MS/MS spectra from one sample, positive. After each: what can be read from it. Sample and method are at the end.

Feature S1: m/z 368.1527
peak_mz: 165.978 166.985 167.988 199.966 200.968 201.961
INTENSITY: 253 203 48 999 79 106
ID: Best ion formula, uncertain: C19H30NS3+. A better scan would help confirm this. Some main peaks are unassigned, so the spectrum may be mixed. Elutes at 8.7 min.

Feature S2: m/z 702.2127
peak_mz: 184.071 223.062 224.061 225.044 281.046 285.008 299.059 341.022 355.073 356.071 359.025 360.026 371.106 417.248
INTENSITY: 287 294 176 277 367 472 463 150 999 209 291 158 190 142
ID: Reads as siloxane background ion. A better scan would help confirm this. (p = 0.93). Elutes at 8.7 min.

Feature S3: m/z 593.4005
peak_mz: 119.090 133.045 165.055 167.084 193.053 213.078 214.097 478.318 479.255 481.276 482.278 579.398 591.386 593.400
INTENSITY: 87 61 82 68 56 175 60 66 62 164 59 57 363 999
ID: Best ion formula, uncertain: C32H58NaO8+. A better scan would help confirm this. Elutes at 8.7 min.

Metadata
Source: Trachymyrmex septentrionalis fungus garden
MS platform: maXis
Sample: method: C18 UHPLC, maXis Q-TOF ESI; material: fungus garden; extract: DCM:MeOH 2:1
Study: 20180213 NSF FGA metadata MassIVE
